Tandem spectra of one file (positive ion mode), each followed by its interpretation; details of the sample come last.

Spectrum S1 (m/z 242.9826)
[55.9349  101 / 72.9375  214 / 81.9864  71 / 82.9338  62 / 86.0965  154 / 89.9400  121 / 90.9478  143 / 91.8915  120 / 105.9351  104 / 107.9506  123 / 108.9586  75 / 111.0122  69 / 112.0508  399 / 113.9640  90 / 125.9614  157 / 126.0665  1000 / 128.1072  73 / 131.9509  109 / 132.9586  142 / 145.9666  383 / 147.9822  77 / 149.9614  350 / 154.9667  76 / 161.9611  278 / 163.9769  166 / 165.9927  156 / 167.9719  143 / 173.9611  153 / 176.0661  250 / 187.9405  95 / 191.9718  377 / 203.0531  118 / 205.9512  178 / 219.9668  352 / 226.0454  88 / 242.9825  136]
Reads as inorganic or metal-containing ion. Estimated probability 0.80. Retention time: 57 s.

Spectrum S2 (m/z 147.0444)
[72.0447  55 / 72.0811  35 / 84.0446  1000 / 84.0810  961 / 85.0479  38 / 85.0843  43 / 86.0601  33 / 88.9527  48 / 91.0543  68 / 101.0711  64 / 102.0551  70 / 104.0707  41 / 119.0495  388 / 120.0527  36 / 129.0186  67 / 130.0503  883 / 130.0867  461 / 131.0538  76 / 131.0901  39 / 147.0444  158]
Losses from the precursor: CO to 119.0495. Small ions: 101.0711 C4H9N2O+, 91.0543 C7H7+, 84.0810 C5H10N+, 84.0446 C4H6NO+, 72.0447 C3H6NO+. Retention time: 57 s.

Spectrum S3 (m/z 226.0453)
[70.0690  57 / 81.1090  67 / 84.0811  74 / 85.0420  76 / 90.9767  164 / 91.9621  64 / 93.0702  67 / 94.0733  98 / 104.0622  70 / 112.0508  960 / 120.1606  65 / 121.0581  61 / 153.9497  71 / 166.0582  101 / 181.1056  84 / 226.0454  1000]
Small ions: 112.0508 C4H6N3O+. Retention time: 57 s.

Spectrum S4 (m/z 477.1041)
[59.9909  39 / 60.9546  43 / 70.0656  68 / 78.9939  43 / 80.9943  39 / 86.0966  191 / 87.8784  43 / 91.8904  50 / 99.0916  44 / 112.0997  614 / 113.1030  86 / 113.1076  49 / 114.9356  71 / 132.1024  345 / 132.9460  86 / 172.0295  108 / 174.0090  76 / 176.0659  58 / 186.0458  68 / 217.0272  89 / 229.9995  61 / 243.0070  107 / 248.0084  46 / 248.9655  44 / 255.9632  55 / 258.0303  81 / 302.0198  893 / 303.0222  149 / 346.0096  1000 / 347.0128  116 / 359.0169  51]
Small ions: 132.1024 C6H14NO2+, 86.0966 C5H12N+, 70.0656 C4H8N+. Retention time: 58 s.

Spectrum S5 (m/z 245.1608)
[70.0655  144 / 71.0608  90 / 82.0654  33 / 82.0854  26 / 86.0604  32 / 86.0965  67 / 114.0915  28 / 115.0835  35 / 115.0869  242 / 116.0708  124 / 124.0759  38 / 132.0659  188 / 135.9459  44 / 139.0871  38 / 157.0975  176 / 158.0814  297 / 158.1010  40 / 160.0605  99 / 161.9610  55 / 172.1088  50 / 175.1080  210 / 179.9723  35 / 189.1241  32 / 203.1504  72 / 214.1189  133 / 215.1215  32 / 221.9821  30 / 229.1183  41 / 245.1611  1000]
Ion C10H21N4O3+, likely [M+H]+ of C10H20N4O3; structure open. Likely class: Carboxylic acids and derivatives. Estimated probability 0.71. Retention time: 58 s.
Structure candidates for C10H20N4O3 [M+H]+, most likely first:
  CN=C(NC)NCCCC(NC(C)=O)C(=O)O (in silico) 0.15
  other 0.85

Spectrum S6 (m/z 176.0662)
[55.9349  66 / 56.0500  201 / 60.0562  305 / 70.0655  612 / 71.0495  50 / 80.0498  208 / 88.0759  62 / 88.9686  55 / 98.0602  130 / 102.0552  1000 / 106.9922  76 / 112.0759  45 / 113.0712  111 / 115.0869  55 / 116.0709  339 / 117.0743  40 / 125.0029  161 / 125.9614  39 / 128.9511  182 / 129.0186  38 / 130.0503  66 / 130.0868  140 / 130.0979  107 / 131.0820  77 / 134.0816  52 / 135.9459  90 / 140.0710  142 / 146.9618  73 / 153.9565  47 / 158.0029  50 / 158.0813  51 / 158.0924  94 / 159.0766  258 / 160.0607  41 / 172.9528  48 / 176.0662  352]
Ranked ion formulas (unconfirmed): C5H10N3O4+ (score 0.17, explains 55%). Small ions: 130.0503 C5H8NO3+, 113.0712 C5H9N2O+, 102.0552 C4H8NO2+, 98.0602 C5H8NO+. Retention time: 59 s.

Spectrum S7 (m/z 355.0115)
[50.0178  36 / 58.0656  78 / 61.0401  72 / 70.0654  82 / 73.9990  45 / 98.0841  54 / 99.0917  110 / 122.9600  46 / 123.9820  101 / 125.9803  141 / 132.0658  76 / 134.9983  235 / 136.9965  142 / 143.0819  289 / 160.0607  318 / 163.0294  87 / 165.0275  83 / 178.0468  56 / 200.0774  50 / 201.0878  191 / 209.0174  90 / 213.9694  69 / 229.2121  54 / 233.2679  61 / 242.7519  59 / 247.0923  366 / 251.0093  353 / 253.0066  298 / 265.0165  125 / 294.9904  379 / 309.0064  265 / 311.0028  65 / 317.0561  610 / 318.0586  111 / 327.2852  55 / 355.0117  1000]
Losses from the precursor: CH2O2 to 309.0064, C2H4O2 to 294.9904. Small ions: 143.0819 C6H11N2O2+, 132.0658 C5H10NO3+, 99.0917 C5H11N2+, 70.0654 C4H8N+, 58.0656 C3H8N+. Retention time: 59 s.

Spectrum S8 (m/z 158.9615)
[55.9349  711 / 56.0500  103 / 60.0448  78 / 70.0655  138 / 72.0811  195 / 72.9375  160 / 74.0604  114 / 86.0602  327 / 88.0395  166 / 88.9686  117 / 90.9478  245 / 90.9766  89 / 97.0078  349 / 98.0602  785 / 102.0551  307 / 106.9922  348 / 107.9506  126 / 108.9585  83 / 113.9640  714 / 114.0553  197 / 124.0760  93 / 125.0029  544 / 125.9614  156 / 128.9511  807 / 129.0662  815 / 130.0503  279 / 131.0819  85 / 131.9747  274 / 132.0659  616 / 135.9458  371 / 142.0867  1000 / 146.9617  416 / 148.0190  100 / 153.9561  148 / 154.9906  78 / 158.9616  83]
Likely iron adduct ion: FeC3H5NO3+. Estimated probability 0.95. Retention time: 59 s.

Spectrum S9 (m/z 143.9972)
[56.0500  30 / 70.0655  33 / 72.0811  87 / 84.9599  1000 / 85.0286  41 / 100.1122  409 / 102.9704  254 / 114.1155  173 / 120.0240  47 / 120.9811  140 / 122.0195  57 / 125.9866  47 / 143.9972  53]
Not annotated. Retention time: 60 s.

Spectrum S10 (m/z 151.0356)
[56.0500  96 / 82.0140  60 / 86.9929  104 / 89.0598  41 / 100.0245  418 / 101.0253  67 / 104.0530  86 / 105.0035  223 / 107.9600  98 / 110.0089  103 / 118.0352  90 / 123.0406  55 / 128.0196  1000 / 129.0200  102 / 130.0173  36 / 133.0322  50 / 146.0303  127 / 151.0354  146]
Likely magnesium adduct ion: MgC5H7N2O2+. Estimated probability 0.79. Retention time: 60 s.

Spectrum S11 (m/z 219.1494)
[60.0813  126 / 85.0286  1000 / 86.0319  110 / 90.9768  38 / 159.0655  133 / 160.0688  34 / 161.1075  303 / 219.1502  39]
Composition C13H19N2O+; not identified further. Another ion of the same compound would help confirm this. Much of the strong signal is not assigned to this ion. Retention time: 61 s.

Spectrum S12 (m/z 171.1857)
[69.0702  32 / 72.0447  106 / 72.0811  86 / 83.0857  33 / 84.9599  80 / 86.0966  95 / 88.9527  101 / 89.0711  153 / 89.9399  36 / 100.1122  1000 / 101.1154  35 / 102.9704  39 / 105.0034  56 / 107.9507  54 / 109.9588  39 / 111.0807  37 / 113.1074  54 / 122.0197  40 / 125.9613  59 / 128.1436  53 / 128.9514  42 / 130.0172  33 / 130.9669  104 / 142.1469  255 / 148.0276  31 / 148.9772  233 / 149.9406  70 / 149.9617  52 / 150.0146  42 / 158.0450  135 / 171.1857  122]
Ion C10H23N2+, likely [M+H]+ of C10H22N2; structure open. Estimated probability 0.85. Retention time: 61 s.
Structure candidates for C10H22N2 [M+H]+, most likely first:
  N,N,N',N'-tetraethylethene-1,2-diamine, CCN(C=CN(CC)CC)CC 0.15
  other 0.85

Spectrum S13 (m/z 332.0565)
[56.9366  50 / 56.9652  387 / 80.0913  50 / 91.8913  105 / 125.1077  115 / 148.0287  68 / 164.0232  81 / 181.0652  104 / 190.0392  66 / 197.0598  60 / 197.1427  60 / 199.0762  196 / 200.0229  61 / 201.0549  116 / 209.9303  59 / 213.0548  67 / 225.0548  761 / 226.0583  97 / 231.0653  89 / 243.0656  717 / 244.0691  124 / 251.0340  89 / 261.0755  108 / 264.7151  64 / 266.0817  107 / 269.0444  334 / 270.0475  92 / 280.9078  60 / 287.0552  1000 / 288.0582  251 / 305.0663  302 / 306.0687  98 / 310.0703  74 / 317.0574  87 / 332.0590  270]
Ranked ion formulas (unconfirmed): C16H11FNO6+ (score 0.14, explains 54%). Small ions: 125.1077 C7H13N2+. Retention time: 62 s.

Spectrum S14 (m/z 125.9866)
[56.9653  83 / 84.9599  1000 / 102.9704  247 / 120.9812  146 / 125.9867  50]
Likely calcium adduct ion: CaC3H4NO2+. Estimated probability 0.65. Retention time: 63 s.

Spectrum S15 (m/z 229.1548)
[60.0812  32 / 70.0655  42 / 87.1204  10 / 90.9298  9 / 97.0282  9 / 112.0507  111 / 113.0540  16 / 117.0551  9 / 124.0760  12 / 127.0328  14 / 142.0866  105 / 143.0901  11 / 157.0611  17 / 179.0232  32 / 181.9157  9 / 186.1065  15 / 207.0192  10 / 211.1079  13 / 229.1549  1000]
Best ion formula, uncertain: C11H21N2O3+. This scan alone may not settle the call. Retention time: 63 s.

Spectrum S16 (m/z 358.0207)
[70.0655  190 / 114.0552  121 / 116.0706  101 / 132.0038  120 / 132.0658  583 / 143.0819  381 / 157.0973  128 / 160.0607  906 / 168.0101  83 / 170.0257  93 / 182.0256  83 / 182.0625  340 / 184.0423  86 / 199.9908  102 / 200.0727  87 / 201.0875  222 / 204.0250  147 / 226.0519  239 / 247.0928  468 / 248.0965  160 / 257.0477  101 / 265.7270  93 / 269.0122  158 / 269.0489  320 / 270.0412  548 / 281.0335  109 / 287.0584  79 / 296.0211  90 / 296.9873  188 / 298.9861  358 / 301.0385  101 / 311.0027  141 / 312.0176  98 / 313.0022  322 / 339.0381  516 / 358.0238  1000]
Ranked ion formulas (unconfirmed): C8H14N3O9P2+ (score 0.21, explains 52%). Small ions: 157.0973 C7H13N2O2+, 143.0819 C6H11N2O2+, 132.0658 C5H10NO3+, 116.0706 C5H10NO2+, 114.0552 C5H8NO2+, 70.0655 C4H8N+. Retention time: 64 s.

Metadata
Organism or sample type: Rattus norvegicus
Acquired on: Q Exactive
Sex: female
Project: Nicotine Feeding Response Metabolomics
Accession: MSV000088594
